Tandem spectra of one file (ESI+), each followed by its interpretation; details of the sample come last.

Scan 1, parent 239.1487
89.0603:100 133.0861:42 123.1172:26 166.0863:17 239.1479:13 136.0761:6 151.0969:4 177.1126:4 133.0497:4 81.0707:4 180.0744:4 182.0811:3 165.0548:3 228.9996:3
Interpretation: Tentatively pentaethylene glycol, OCCOCCOCCOCCOCCO (C10H22O6, [M+H]+). Retention time: 68 s.
Peaks: 239.1479 = precursor; 133.0861 = C6H13O3+; 123.1172 = C9H15+; 89.0603 = C4H9O2+
Possible structures for C10H22O6 [M+H]+ (probability): pentaethylene glycol, OCCOCCOCCOCCOCCO (52%); not listed (48%)

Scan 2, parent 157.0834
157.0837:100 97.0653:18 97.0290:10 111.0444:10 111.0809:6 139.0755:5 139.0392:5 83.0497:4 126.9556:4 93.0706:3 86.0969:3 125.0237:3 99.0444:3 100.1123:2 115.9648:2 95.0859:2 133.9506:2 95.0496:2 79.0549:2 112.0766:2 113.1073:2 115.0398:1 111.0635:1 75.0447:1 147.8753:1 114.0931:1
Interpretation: By mass alone: 111.0444 C6H7O2+, 99.0444 C5H7O2+, 97.0290 C5H5O2+, 83.0497 C5H7O+, 75.0447 C3H7O2+. No formula scored well. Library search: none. Retention time: 98 s.

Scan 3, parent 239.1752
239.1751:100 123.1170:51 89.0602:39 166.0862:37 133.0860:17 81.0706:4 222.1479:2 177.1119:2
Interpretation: Ion C13H23N2O2+, likely [M+H]+ of C13H22N2O2; structure open. Retention time: 99 s.
Peaks: 239.1751 = precursor; 166.0862 = C9H12NO2+ (C4H11N lost); 123.1170 = C9H15+; 81.0706 = C6H9+
Possible structures for C13H22N2O2 [M+H]+ (probability): 1-(2,2,6,6-tetramethylpiperidin-4-yl)pyrrolidine-2,5-dione, CC1(C)CC(N2C(=O)CCC2=O)CC(C)(C)N1 (43%); 1-(2,2,6,6-tetramethylpiperidin-4-yl)pyrrolidine-2,4-dione, CC1(C)CC(N2CC(=O)CC2=O)CC(C)(C)N1 (21%); 3-(2,2,6,6-tetramethylpiperidin-4-yl)pyrrolidine-2,5-dione, CC1(C)CC(C2CC(=O)NC2=O)CC(C)(C)N1 (10%); not listed (26%)

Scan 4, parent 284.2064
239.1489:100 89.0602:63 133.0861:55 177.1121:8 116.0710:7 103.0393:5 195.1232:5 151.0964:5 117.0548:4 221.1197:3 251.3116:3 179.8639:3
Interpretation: Tentatively 3,6,9,12,15-Pentaoxaheptadecan-1-ol, CCOCCOCCOCCOCCOCCO (C12H26O6, [M+NH4]+). Retention time: 103 s.
Peaks: 239.1489 = C10H23O6+ (C2H7N lost); 195.1232 = C8H19O5+ (C4H11NO lost); 151.0964 = C6H15O4+; 133.0861 = C6H13O3+; 103.0393 = C4H7O3+; 89.0602 = C4H9O2+
Possible structures for C12H26O6 [M+NH4]+ (probability): 3,6,9,12,15-Pentaoxaheptadecan-1-ol, CCOCCOCCOCCOCCOCCO (54%); not listed (46%)

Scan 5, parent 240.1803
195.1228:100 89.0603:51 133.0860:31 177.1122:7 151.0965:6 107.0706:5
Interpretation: Tentatively 3,6,9,12-Tetraoxatetradecan-1-ol, CCOCCOCCOCCOCCO (C10H22O5, [M+NH4]+). Retention time: 104 s.
Peaks: 195.1228 = C8H19O5+ (C2H7N lost); 177.1122 = C8H17O4+ (C2H9NO lost); 151.0965 = C6H15O4+ (C4H11NO lost); 107.0706 = C4H11O3+; 89.0603 = C4H9O2+
Possible structures for C10H22O5 [M+NH4]+ (probability): 3,6,9,12-Tetraoxatetradecan-1-ol, CCOCCOCCOCCOCCO (63%); not listed (37%)

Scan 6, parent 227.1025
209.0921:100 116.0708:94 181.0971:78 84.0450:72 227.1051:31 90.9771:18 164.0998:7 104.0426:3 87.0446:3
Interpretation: Tentatively PyroGlu-Pro, O=C1CCC(C(=O)N2CCCC2C(=O)O)N1 or a related isomer (C10H14N2O4, [M+H]+). Retention time: 109 s.
Peaks: 227.1051 = precursor; 209.0921 = C10H13N2O3+ (H2O lost); 181.0971 = C9H13N2O2+ (CH2O2 lost); 116.0708 = C5H10NO2+; 84.0450 = C4H6NO+
Possible structures for C10H14N2O4 [M+H]+ (probability): PyroGlu-Pro, O=C1CCC(C(=O)N2CCCC2C(=O)O)N1 (53%); CC1=NC(C(=O)N2CCCC2C(=O)O)CO1 (5%); Cyclo(Pro-Glu), O=C(O)CCC1NC(=O)C2CCCN2C1=O (3%); not listed (39%)

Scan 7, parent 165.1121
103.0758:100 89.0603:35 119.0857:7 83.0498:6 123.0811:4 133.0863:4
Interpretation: [M+H]+ of C7H16O4, probably Triethylene glycol monomethyl ether, COCCOCCOCCO. Retention time: 118 s.
Peaks: 103.0758 = C5H11O2+ (*CCOCCOC); 89.0603 = C4H9O2+ (C3H8O2 lost); 83.0498 = C5H7O+ (C2H10O3 lost)
Possible structures for C7H16O4 [M+H]+ (probability): Triethylene glycol monomethyl ether, COCCOCCOCCO (73%); not listed (27%)

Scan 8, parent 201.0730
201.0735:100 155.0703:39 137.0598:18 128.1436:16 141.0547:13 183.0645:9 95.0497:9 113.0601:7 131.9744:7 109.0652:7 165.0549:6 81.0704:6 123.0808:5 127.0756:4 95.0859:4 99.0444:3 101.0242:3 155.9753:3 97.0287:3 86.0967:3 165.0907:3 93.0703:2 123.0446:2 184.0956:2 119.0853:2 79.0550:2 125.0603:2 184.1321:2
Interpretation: Ion formula C7H14NaO5+; adduct and structure open. This ion alone may not settle the call. Retention time: 119 s.

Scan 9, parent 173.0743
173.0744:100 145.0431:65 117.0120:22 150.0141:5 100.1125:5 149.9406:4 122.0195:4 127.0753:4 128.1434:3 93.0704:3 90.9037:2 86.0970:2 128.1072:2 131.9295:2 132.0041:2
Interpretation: Ion C7H13N2OS+, likely [M+H]+ of C7H12N2OS; structure open. This scan alone may not settle the call. Retention time: 119 s.
Peaks: 173.0744 = precursor; 145.0431 = C5H9N2OS+ (C2H4 lost); 117.0120 = C3H5N2OS+ (C4H8 lost); 93.0704 = C7H9+ (H4N2OS lost)

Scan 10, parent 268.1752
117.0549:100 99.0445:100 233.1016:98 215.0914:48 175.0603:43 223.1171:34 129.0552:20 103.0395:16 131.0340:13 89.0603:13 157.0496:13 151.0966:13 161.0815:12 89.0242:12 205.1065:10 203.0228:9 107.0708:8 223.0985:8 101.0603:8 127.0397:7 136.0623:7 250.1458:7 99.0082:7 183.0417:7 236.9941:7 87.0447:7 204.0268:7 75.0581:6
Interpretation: Ion formula probably C11H26NO6+. The call may need more than this one scan. Retention time: 128 s.
Peaks: 223.1171 = C9H19O6+ (C2H7N lost); 205.1065 = C9H17O5+ (C2H9NO lost); 151.0966 = C6H15O4+; 131.0340 = C5H7O4+; 129.0552 = C6H9O3+; 127.0397 = C6H7O3+; 117.0549 = C5H9O3+; 107.0708 = C4H11O3+; 103.0395 = C4H7O3+; 101.0603 = C5H9O2+; 99.0445 = C5H7O2+; 99.0082 = C4H3O3+; 89.0603 = C4H9O2+; 89.0242 = C3H5O3+; 87.0447 = C4H7O2+
Possible structures for C11H22O6 [M+NH4]+ (probability): methyl 2-[2-[2-(2-ethoxyethoxy)ethoxy]ethoxy]acetate, CCOCCOCCOCCOCC(=O)OC (18%); 2-[2-(2-ethoxyethoxy)ethoxy]ethyl 2-methoxyacetate, CCOCCOCCOCCOC(=O)COC (6%); not listed (76%)

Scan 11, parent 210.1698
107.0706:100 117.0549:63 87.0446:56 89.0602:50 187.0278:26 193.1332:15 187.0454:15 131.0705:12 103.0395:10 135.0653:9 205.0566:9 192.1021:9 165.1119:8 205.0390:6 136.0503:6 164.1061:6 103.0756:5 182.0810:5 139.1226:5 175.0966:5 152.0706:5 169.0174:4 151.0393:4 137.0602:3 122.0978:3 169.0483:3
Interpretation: Ion formula probably C9H24NO4+. Retention time: 128 s.
Peaks: 165.1119 = C7H17O4+ (C2H7N lost); 107.0706 = C4H11O3+; 103.0756 = C5H11O2+; 103.0395 = C4H7O3+; 89.0602 = C4H9O2+; 87.0446 = C4H7O2+

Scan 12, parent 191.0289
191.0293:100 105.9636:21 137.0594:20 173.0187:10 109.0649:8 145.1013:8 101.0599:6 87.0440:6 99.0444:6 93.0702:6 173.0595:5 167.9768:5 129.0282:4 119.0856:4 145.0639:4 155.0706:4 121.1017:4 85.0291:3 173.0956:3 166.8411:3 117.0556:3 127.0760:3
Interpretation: Neutral losses: H2O to 173.0187. No formula scored well. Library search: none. Retention time: 132 s.

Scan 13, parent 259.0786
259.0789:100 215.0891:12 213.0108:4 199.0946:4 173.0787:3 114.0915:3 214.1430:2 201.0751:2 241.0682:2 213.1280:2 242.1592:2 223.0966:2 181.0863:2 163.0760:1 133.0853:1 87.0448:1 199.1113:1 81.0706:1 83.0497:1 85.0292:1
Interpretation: Ion formula probably C9H16NaO7+. Retention time: 133 s.
Peaks: 259.0789 = precursor; 241.0682 = C9H14NaO6+ (H2O lost); 215.0891 = C8H16NaO5+ (CO2 lost); 173.0787 = C6H14NaO4+ (C3H2O3 lost); 133.0853 = C6H13O3+; 87.0448 = C4H7O2+; 85.0292 = C4H5O2+; 83.0497 = C5H7O+; 81.0706 = C6H9+

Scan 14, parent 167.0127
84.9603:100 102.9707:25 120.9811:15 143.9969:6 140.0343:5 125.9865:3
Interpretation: Reads as inorganic or metal-containing ion. Retention time: 133 s.

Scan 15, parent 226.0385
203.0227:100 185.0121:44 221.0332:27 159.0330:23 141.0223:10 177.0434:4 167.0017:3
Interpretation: Likely calcium adduct ion: CaC8H12NO4+. Retention time: 135 s.

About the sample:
MS platform: Q Exactive
Method: C18 reverse phase, Q Exactive
Run type: blank
Dataset: DOM samples from Aruba 2019
